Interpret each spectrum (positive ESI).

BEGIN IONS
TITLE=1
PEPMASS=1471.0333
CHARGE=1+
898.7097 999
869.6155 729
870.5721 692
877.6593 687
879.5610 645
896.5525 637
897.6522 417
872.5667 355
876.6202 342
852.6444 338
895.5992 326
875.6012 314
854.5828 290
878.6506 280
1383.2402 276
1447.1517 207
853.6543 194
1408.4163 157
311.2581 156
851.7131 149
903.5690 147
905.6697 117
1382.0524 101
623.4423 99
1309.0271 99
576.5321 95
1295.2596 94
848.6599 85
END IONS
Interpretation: Tentative composition C81H150NO17P2+. A better scan would help confirm this. Much of the strong signal is not assigned to this ion. Elutes at 66.1 min.

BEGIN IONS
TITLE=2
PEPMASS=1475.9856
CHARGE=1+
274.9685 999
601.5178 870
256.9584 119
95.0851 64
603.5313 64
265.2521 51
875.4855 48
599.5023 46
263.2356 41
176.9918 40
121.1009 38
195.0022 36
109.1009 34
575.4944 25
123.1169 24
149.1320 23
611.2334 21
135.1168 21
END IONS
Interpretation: Tentative composition C81H146NaO17P2+. Likely class: Glycerophospholipids. Elutes at 66.2 min.
Annotated peaks: 95.0851 C7H11+; 256.9584 C3H8NaO8P2+; 263.2356 C18H31O+; 265.2521 C18H33O+; 274.9685 C3H10NaO9P2+

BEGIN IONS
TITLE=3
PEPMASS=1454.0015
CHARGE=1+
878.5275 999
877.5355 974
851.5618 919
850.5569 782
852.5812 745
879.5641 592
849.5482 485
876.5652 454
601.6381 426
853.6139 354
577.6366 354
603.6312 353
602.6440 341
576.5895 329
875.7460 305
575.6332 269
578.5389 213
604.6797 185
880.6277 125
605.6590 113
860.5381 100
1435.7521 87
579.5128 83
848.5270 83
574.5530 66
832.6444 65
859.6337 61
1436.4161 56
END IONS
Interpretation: Tentative composition C81H147O17P2+. This ion alone may not settle the call. Much of the strong signal is not assigned to this ion. Elutes at 66.2 min.

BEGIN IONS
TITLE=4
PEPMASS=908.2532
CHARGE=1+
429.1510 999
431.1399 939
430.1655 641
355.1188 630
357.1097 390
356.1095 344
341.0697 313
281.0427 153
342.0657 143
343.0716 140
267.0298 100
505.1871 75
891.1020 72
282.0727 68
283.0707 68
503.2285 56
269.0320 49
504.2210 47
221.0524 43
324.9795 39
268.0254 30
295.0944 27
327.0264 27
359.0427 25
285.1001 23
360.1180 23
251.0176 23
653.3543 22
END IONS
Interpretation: Likely siloxane background ion. A better scan would help confirm this. Elutes at 66.4 min.

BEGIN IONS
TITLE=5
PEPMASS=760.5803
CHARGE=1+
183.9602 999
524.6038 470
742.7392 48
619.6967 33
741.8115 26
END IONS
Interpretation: Tentative composition C42H83NO8P+. A better scan would help confirm this. Much of the strong signal is not assigned to this ion. Elutes at 66.6 min.

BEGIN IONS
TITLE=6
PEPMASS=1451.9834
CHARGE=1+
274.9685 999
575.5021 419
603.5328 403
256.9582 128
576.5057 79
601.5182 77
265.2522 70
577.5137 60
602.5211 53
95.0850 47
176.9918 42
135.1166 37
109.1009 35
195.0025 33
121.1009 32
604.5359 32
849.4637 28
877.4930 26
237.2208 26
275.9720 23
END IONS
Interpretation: Likely formula C79H146O17P2 ([M+Na]+, ion C79H146NaO17P2+). Likely class: Glycerophospholipids. Elutes at 66.6 min.
Annotated peaks: 95.0850 C7H11+; 176.9918 C3H7NaO5P+; 256.9582 C3H8NaO8P2+; 265.2522 C18H33O+; 274.9685 C3H10NaO9P2+

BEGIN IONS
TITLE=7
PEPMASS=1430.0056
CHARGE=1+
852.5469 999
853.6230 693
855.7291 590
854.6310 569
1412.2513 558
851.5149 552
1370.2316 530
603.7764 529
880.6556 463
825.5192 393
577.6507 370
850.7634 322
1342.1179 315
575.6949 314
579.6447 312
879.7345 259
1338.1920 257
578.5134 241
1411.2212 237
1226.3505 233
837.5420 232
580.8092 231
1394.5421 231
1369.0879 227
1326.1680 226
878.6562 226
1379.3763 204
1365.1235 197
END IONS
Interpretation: Tentative composition C79H147O17P2+. This ion alone may not settle the call. Much of the strong signal is not assigned to this ion. Elutes at 66.7 min.

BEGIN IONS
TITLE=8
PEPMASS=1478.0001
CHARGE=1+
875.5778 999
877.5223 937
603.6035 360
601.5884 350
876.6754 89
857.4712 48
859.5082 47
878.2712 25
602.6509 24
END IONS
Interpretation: Tentative composition C81H148NaO17P2+. A better scan would help confirm this. Much of the strong signal is not assigned to this ion. Elutes at 66.8 min.

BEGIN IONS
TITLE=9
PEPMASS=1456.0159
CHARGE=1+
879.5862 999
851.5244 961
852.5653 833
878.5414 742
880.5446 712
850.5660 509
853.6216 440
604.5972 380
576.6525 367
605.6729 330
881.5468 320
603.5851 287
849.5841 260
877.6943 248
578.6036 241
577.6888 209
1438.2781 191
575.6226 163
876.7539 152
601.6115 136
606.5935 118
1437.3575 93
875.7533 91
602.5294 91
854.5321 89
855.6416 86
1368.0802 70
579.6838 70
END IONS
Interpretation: Tentative composition C81H149O17P2+. This ion alone may not settle the call. Much of the strong signal is not assigned to this ion. Elutes at 66.8 min.

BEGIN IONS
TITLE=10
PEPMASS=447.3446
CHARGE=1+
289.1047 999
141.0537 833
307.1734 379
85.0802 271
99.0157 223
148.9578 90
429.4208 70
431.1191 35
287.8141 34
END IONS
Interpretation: Tentative composition C28H47O4+. Much of the strong signal is not assigned to this ion. Elutes at 67.0 min.

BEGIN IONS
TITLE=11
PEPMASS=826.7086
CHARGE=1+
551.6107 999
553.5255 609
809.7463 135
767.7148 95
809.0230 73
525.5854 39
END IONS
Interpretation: Tentative composition C49H96NO8+. Elutes at 67.0 min.
Annotated peaks: 551.6107 C38H79O+

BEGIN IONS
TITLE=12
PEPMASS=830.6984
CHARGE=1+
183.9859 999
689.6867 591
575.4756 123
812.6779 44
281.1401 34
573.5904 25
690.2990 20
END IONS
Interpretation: Tentative composition C48H97NO7P+. A better scan would help confirm this. Elutes at 67.0 min.

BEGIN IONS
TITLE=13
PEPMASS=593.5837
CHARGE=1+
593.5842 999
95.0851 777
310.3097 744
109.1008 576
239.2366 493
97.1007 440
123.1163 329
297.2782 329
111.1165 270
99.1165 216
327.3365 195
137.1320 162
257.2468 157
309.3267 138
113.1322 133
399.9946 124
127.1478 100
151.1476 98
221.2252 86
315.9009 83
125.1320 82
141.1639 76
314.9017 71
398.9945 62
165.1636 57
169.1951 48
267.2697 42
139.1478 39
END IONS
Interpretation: Tentative composition C39H77O3+. A better scan would help confirm this. Elutes at 67.0 min.
Annotated peaks: 95.0851 C7H11+; 97.1007 C7H13+; 99.1165 C7H15+; 109.1008 C8H13+; 111.1165 C8H15+; 113.1322 C8H17+; 123.1163 C9H15+; 125.1320 C9H17+; 127.1478 C9H19+; 137.1320 C10H17+; 139.1478 C10H19+; 141.1639 C10H21+; 151.1476 C11H19+; 165.1636 C12H21+; 169.1951 C12H25+; 221.2252 C16H29+; 239.2366 C16H31O+; 257.2468 C16H33O2+; 297.2782 C19H37O2+; 593.5842 precursor

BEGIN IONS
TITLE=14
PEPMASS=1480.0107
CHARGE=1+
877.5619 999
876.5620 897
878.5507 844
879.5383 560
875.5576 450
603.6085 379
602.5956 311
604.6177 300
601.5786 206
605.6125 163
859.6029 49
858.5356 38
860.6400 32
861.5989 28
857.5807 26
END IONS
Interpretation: Tentative composition C81H148NaO17P2+. The selected precursor is its M+2 isotope peak. Elutes at 67.0 min.

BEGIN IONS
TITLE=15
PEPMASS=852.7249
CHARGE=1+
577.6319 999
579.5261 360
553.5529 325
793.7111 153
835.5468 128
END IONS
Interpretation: Tentative composition C51H98NO8+. A better scan would help confirm this. Elutes at 67.1 min.

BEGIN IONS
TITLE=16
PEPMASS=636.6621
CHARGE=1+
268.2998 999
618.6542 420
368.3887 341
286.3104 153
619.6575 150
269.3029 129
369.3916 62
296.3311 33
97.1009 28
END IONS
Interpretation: Tentatively N-[(2S,3R)-3-hydroxyoctadecan-2-yl]tetracosanamide, CCCCCCCCCCCCCCCCCCCCCCCC(=O)NC(C)C(O)CCCCCCCCCCCCCCC or a related isomer (C42H85NO2, [M+H]+). Elutes at 67.1 min.
Structure candidates for C42H85NO2 [M+H]+, most likely first: N-[(2S,3R)-3-hydroxyoctadecan-2-yl]tetracosanamide, CCCCCCCCCCCCCCCCCCCCCCCC(=O)NC(C)C(O)CCCCCCCCCCCCCCC 0.51; N-(1-hydroxyoctadecan-2-yl)tetracosanamide, CCCCCCCCCCCCCCCCCCCCCCCC(=O)NC(CO)CCCCCCCCCCCCCCCC 0.05; other 0.44
Annotated peaks: 268.2998 C18H38N+; 286.3104 C18H40NO+; 368.3887 C24H50NO+; 618.6542 C42H84NO+ loss of H2O

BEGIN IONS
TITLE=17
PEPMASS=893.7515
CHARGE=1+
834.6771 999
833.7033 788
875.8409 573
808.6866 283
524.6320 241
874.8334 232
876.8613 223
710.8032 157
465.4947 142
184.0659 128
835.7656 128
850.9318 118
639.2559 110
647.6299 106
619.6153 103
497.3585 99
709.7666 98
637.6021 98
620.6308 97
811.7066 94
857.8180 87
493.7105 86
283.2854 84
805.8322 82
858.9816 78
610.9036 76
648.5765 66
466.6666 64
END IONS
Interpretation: Tentative composition C53H101N2O8+. This ion alone may not settle the call. Elutes at 67.1 min.

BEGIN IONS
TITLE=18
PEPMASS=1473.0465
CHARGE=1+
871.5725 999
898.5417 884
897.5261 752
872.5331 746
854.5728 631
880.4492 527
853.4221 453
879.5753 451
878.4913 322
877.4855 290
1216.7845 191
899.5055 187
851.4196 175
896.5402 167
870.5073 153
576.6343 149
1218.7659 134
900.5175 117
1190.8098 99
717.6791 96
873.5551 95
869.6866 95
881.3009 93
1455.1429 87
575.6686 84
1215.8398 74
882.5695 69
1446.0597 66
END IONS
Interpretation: Tentative composition C81H152NO17P2+. Much of the strong signal is not assigned to this ion. Elutes at 67.3 min.

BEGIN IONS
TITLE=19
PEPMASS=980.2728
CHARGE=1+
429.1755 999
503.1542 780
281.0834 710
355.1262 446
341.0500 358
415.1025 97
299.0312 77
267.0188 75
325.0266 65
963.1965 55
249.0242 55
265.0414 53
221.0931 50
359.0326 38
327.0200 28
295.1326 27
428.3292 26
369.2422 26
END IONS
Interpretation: Likely siloxane background ion. A better scan would help confirm this. Elutes at 67.4 min.

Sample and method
Source: Homo sapiens
Acquired on: LTQ Orbitrap Velos
Treatment: MERS-CoV delta16 mutant infection
Time: 3 hours
Method: lipidomics, positive mode
Material: Calu-3 2B4 cells
Dataset: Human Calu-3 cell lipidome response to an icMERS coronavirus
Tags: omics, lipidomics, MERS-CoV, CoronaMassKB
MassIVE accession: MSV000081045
